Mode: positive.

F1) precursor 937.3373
299.139(0.45) (C17H19N2O3+)
300.142(0.08)
457.164(0.06) (C11H29N4O15+)
475.172(1.00)
476.175(0.29)
477.180(0.05)
Annotation: Tentatively Bilirubin diglucuronide, C=CC1=C(C)C(=Cc2[nH]c(Cc3[nH]c(C=C4NC(=O)C(C)=C4C=C)c(C)c3CCC(=O)OC3OC(C(=O)O)C(O)C(O)C3O)c(CCC(=O)OC3OC(C(=O)O)C(O)C(O)C3O)c2C)NC1=O or a related isomer (C45H52N4O18, [M+H]+). (p = 0.52). tR 4.6 min.
Candidates for C45H52N4O18 [M+H]+, with the chance of each: Bilirubin diglucuronide, C=CC1=C(C)C(=Cc2[nH]c(Cc3[nH]c(C=C4NC(=O)C(C)=C4C=C)c(C)c3CCC(=O)OC3OC(C(=O)O)C(O)C(O)C3O)c(CCC(=O)OC3OC(C(=O)O)C(O)C(O)C3O)c2C)NC1=O, p=0.30; C=CC1=C(C)C(OC(=O)C2OC(O)C(O)C(O)C2O)=NC1=Cc1[nH]c(Cc2[nH]c(C=C3N=C(OC(=O)C4OC(O)C(O)C(O)C4O)C(C=C)=C3C)c(C)c2CCC(=O)O)c(CCC(=O)O)c1C, p=0.04; something else, p=0.66

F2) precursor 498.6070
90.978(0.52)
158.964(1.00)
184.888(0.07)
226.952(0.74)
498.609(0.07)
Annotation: Reads as inorganic or metal-containing ion. (p = 0.80). tR 12.2 min.

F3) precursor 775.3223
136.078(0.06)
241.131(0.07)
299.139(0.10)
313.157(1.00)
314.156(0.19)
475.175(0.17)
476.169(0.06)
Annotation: Likely formula C40H46N4O12 ([M+H]+, ion C40H47N4O12+). tR 5.3 min.

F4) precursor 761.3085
110.073(0.06)
241.133(0.08)
299.140(0.39) (C17H19N2O3+)
300.141(0.07)
457.167(0.10) (C28H25O6+)
475.171(1.00) (C23H27N2O9+)
476.176(0.31)
477.176(0.06)
Annotation: Tentatively C=CC1=C(C)C(=Cc2[nH]c(Cc3[nH]c(C=C4NC(=O)C(C)=C4C=C)c(C)c3CCC(=O)O)c(CCC(=O)OC3C(O)OC(C(=O)O)C(O)C3O)c2C)NC1=O or a related isomer (C39H44N4O12, [M+H]+). (p = 0.52). tR 5.4 min.
Candidates for C39H44N4O12 [M+H]+, with the chance of each: Bilirubin glucuronide, C=CC1=C(C)C(=Cc2[nH]c(Cc3[nH]c(C=C4NC(=O)C(C)=C4C=C)c(C)c3CCC(=O)O)c(CCC(=O)OC3OC(C(=O)O)C(O)C(O)C3O)c2C)NC1=O, p=0.22; mono(glucosyluronic acid)bilirubin, C=CC1=C(C)C(=Cc2[nH]c(Cc3[nH]c(C=C4NC(=O)C(C)=C4C=C)c(C)c3CCC(=O)OC3OC(C(=O)O)C(O)C(O)C3O)c(CCC(=O)O)c2C)NC1=O, p=0.13; C=CC1=C(C)C(=Cc2[nH]c(Cc3[nH]c(C=C4NC(=O)C(C)=C4C=C)c(C)c3CCC(=O)O)c(CCC(=O)OC3C(O)OC(C(=O)O)C(O)C3O)c2C)NC1=O, p=0.12; C=CC1=C(C)C(=Cc2[nH]c(Cc3[nH]c(C=C4NC(=O)C(C)=C4C=C)c(C)c3CCC(=O)OC3C(O)C(O)OC(C(=O)O)C3O)c(CCC(=O)O)c2C)NC1=O, p=0.04; C=CC1=C(C)C(=Cc2[nH]c(Cc3[nH]c(C=C4NC(=O)C(C)=C4C=C)c(C)c3CCC(=O)O)c(CCC(=O)OC3C(O)C(O)OC(C(=O)O)C3O)c2C)NC1=O, p=0.03; something else, p=0.46

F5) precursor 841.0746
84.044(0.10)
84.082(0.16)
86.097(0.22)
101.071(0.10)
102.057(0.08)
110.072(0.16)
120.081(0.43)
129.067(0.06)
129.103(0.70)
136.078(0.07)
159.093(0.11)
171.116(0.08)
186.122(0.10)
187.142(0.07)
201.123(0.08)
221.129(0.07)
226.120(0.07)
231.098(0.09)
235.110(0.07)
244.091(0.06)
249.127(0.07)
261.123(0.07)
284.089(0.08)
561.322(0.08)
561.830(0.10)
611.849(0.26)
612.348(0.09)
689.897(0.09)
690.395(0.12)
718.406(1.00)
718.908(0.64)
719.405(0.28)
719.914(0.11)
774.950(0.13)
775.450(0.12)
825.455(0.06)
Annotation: By mass alone: 129.103 C6H13N2O+, 129.067 C5H9N2O2+, 120.081 C8H10N+, 110.072 C5H8N3+, 101.071 C4H9N2O+, 86.097 C5H12N+, 84.082 C5H10N+. Commonly read as 120.081 (phenylalanine immonium), 110.072 (histidine immonium), 86.097 (leucine or isoleucine immonium), though other structures fit. No formula scored well. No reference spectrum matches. tR 4.4 min.

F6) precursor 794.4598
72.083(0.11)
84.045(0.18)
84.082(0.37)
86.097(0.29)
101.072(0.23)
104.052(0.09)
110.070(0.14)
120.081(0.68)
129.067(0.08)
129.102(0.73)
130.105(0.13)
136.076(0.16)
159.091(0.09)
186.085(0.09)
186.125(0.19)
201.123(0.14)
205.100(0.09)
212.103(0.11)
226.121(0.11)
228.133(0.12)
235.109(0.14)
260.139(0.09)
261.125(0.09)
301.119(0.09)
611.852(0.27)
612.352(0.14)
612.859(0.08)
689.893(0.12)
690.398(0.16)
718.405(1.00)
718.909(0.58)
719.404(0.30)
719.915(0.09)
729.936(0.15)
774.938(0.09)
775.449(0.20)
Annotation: By mass alone: 136.076 C8H10NO+, 129.102 C6H13N2O+, 129.067 C5H9N2O2+, 120.081 C8H10N+, 101.072 C4H9N2O+, 84.082 C5H10N+, 84.045 C4H6NO+. Commonly read as 136.076 (tyrosine immonium), 120.081 (phenylalanine immonium), 84.082 (lysine or pipecolate immonium), though other structures fit. No formula scored well. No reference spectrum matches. tR 4.4 min.

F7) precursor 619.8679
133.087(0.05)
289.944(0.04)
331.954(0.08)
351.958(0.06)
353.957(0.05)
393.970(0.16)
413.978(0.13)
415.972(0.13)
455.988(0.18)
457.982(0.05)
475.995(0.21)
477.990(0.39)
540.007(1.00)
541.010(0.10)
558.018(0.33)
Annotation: Reads as inorganic or metal-containing ion. (p = 0.80). tR 4.8 min.

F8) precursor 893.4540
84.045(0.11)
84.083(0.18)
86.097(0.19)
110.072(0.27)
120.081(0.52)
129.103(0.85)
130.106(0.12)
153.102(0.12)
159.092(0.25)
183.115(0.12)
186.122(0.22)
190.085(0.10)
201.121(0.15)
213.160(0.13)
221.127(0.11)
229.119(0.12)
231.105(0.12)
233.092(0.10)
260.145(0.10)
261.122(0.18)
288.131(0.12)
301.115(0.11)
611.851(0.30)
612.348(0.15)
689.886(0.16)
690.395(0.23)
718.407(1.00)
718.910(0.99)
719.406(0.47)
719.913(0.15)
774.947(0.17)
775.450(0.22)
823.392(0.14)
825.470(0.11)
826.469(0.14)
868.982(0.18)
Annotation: By mass alone: 159.092 C10H11N2+, 129.103 C6H13N2O+, 120.081 C8H10N+, 86.097 C5H12N+, 84.045 C4H6NO+. Commonly read as 159.092 (tryptophan immonium), 120.081 (phenylalanine immonium), 86.097 (leucine or isoleucine immonium), though other structures fit. No formula scored well. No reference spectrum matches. tR 4.4 min.

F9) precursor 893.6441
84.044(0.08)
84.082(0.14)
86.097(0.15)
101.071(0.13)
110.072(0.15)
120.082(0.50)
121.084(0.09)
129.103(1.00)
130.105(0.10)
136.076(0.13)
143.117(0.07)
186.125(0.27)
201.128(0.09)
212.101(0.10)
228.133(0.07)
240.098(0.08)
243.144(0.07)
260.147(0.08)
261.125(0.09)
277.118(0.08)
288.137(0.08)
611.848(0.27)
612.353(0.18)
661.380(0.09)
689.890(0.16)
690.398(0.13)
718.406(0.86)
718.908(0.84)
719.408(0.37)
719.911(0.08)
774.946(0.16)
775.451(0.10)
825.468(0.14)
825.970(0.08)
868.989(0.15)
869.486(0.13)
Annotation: By mass alone: 136.076 C8H10NO+, 129.103 C6H13N2O+, 110.072 C5H8N3+, 101.071 C4H9N2O+, 86.097 C5H12N+, 84.044 C4H6NO+. No formula scored well. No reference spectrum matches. tR 4.4 min.

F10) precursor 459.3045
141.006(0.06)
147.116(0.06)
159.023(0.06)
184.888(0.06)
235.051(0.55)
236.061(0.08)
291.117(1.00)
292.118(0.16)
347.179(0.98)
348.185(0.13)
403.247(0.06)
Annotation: Likely formula C28H43O3P ([M+H]+, ion C28H44O3P+). tR 8.8 min.

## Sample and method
Species: Homo sapiens
Acquired on: impact
Study design: Metabolomics of intestinal biopsies from people with inflammatory bowel disease (IBD), sampled at several time points. Runs include blanks, solvent tests, standard mixes and a pooled QC alongside the biopsy samples.
Material: intestinal biopsy
Clinical group: inflammatory bowel disease
Repository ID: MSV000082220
